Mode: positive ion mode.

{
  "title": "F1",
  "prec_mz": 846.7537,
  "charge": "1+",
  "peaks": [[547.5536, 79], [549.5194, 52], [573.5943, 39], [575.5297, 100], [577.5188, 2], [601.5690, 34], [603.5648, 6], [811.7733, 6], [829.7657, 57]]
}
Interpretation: Ion formula C53H100NO6+; adduct and structure open. A better scan would help confirm this. tR 1631 s.

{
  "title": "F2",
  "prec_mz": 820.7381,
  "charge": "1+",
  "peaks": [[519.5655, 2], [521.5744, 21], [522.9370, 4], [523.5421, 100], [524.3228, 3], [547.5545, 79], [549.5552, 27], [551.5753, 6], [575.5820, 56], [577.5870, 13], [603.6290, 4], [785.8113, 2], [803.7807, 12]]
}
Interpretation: Best ion formula, uncertain: C51H98NO6+. A better scan would help confirm this. tR 1639 s.

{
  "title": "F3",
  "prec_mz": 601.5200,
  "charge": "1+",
  "peaks": [[91.0542, 3, "C7H7+"], [93.0699, 11, "C7H9+"], [95.0855, 42, "C7H11+"], [97.1012, 13, "C7H13+"], [107.0857, 11, "C8H11+"], [109.1014, 29, "C8H13+"], [111.1170, 7, "C8H15+"], [119.0858, 4, "C9H11+"], [121.1015, 23, "C9H13+"], [123.1171, 18, "C9H15+"], [133.1016, 7, "C10H13+"], [135.1172, 22, "C10H15+"], [137.1329, 9, "C10H17+"], [147.1174, 6, "C11H15+"], [149.1329, 13, "C11H17+"], [151.1486, 6, "C11H19+"], [153.1279, 4, "C10H17O+"], [161.1330, 6, "C12H17+"], [163.1486, 9, "C12H19+"], [165.1643, 3, "C12H21+"], [175.1487, 6, "C13H19+"], [245.2273, 7, "C18H29+"], [247.2430, 7, "C18H31+"], [263.2378, 18, "C18H31O+"], [264.2410, 3], [265.2536, 14, "C18H33O+"], [545.4933, 4, "C36H65O3+"], [601.5194, 100, "C39H69O4+ (precursor)"]]
}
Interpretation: Likely formula C39H70O5 ([M+H-H2O]+, ion C39H69O4+). tR 1640 s.

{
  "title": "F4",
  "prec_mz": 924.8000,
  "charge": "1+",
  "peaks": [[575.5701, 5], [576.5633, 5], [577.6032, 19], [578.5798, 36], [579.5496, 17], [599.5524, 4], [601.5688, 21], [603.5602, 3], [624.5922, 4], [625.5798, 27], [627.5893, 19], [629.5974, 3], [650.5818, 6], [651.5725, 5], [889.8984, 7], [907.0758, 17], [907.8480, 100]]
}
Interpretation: Best ion formula, uncertain: C59H106NO6+. tR 1646 s.

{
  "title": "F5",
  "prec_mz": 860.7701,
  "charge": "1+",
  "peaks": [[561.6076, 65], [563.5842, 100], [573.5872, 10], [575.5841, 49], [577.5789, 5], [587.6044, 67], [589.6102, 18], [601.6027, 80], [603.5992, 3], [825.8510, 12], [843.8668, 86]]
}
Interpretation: Best ion formula, uncertain: C54H102NO6+. tR 1649 s.

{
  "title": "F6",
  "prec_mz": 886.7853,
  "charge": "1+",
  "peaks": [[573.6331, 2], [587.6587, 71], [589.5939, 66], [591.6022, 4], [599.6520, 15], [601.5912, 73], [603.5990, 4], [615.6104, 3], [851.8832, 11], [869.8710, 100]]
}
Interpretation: Best ion formula, uncertain: C56H104NO6+. tR 1650 s.

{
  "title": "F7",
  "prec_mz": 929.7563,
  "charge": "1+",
  "peaks": [[597.6011, 10, "C42H77O+"], [599.6287, 24], [623.5951, 7, "C40H79O4+"], [625.6234, 44, "C42H82NaO+"], [647.6160, 100, "C46H79O+"], [648.5816, 10], [649.6227, 11], [673.6454, 51, "C43H86NaO3+"], [674.6129, 6], [911.9410, 12]]
}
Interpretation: Likely formula C59H102O6 ([M+Na]+, ion C59H102NaO6+). Class: Glycerolipids. A better scan would help confirm this. tR 1656 s.

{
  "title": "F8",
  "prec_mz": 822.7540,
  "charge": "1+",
  "peaks": [[523.4991, 64], [549.5238, 100, "C36H69O3+"], [551.4659, 24, "C34H63O5+"], [577.5262, 45], [805.7352, 11]]
}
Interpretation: Best ion formula, uncertain: C51H100NO6+. tR 1659 s.

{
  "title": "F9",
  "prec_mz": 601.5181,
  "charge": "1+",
  "peaks": [[93.0699, 10, "C7H9+"], [95.0855, 41, "C7H11+"], [97.1012, 13, "C7H13+"], [107.0857, 10, "C8H11+"], [109.1013, 30, "C8H13+"], [111.1169, 7, "C8H15+"], [119.0858, 3, "C9H11+"], [121.1014, 23, "C9H13+"], [123.1171, 18, "C9H15+"], [133.1015, 6, "C10H13+"], [135.1172, 22, "C10H15+"], [137.1329, 9, "C10H17+"], [147.1173, 6, "C11H15+"], [149.1329, 14, "C11H17+"], [151.1486, 6, "C11H19+"], [153.1278, 4, "C10H17O+"], [161.1330, 6, "C12H17+"], [163.1486, 9, "C12H19+"], [165.1643, 3, "C12H21+"], [175.1486, 6, "C13H19+"], [177.1642, 3, "C13H21+"], [245.2271, 7, "C18H29+"], [247.2427, 7, "C18H31+"], [263.2377, 21, "C18H31O+"], [265.2532, 17, "C18H33O+"], [527.4835, 4, "C36H63O2+"], [545.4944, 7, "C36H65O3+"], [601.5206, 100, "C39H69O4+ (precursor)"]]
}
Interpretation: Likely formula C39H70O5 ([M+H-H2O]+, ion C39H69O4+). tR 1663 s.

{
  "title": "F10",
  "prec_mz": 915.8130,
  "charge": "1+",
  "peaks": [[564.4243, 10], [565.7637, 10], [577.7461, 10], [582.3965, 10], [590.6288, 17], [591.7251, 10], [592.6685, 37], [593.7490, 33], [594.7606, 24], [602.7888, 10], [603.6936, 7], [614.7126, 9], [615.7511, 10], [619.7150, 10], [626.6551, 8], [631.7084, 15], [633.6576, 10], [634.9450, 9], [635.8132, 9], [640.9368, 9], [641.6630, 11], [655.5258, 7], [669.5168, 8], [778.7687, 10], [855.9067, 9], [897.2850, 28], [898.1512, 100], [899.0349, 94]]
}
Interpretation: Best ion formula, uncertain: C57H107N2O6+. Another ion of the same compound would help confirm this. tR 1666 s.

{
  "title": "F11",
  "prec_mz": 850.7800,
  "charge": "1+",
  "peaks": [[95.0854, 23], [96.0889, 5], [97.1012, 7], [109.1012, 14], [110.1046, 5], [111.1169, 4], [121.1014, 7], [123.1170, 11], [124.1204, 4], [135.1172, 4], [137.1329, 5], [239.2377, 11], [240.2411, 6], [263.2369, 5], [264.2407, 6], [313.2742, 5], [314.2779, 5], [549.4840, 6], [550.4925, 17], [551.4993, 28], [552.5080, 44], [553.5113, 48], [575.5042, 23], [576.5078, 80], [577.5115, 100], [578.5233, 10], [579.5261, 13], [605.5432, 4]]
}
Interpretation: Ion formula C53H102NO6+; adduct and structure open. The selected precursor is its M+2 isotope peak. tR 1669 s.

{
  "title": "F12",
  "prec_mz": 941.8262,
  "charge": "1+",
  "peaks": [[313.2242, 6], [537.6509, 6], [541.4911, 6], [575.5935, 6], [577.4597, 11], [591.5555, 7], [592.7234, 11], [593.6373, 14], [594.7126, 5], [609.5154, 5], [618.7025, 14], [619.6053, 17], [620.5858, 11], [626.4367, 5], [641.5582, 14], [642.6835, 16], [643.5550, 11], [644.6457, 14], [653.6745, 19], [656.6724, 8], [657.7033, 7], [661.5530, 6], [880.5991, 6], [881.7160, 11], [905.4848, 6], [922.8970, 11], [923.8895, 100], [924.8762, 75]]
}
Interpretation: Ion formula C59H109N2O6+; adduct and structure open. Another ion of the same compound would help confirm this. tR 1670 s.

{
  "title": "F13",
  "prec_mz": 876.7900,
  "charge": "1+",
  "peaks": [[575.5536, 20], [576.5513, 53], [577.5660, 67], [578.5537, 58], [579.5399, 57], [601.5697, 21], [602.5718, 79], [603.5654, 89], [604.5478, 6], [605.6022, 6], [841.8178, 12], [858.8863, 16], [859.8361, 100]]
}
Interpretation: Best ion formula, uncertain: C55H104NO6+. The selected precursor is its M+2 isotope peak. tR 1671 s.

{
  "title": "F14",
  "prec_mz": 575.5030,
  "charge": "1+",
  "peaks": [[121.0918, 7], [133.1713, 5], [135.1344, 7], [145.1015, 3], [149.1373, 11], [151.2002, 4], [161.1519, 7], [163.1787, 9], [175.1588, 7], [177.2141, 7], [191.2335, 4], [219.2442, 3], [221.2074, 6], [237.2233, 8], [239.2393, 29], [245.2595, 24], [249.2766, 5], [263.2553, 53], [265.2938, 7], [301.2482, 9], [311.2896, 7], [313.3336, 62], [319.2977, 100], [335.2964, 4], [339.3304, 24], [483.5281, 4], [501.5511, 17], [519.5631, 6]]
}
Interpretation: Best ion formula, uncertain: C37H67O4+. A better scan would help confirm this. tR 1671 s.

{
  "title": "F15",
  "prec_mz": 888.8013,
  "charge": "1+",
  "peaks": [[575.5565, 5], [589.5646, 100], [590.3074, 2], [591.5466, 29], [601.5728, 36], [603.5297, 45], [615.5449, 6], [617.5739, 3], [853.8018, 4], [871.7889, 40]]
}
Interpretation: Ion formula C56H106NO6+; adduct and structure open. tR 1676 s.

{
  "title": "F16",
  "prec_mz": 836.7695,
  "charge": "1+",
  "peaks": [[535.5615, 3], [537.5117, 79], [549.5240, 16, "C36H69O3+"], [551.5270, 28], [563.5186, 100], [564.1962, 2], [565.5074, 9], [577.5414, 52], [591.5603, 8], [819.7778, 14]]
}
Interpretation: Best ion formula, uncertain: C52H102NO6+. A better scan would help confirm this. tR 1678 s.

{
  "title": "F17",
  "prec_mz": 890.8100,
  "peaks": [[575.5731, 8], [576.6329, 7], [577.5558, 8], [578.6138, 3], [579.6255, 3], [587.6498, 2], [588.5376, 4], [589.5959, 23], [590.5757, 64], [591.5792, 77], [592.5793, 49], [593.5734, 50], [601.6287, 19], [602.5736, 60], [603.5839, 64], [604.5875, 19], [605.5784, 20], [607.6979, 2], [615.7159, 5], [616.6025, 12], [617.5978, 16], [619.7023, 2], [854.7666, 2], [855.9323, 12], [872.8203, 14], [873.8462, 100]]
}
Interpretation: Best ion formula, uncertain: C56H106NO6+. The selected precursor is its M+2 isotope peak. tR 1682 s.

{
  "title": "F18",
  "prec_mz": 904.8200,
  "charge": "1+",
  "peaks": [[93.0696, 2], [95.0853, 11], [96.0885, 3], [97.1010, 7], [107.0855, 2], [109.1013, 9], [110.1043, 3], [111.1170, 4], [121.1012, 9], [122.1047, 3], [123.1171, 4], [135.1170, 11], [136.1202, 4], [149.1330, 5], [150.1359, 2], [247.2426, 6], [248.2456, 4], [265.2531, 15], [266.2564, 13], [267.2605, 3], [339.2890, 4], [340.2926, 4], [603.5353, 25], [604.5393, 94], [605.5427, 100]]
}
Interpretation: Best ion formula, uncertain: C57H108NO6+. The selected precursor is its M+2 isotope peak. tR 1690 s.

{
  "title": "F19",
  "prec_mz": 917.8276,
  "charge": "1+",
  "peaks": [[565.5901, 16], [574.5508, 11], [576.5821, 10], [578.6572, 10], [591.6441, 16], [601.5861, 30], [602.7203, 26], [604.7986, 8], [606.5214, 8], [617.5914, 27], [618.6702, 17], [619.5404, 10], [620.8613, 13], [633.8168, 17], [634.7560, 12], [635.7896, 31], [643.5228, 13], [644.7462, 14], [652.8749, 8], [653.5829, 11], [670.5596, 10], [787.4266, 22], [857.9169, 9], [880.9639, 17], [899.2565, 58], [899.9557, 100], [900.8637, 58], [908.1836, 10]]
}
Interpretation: Best ion formula, uncertain: C57H109N2O6+. A better scan would help confirm this. tR 1692 s.

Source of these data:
Acquired on: LTQ Velos ETD
Run type: pooled QC
Method: LC-MS/MS lipidomics, positive mode
Dataset: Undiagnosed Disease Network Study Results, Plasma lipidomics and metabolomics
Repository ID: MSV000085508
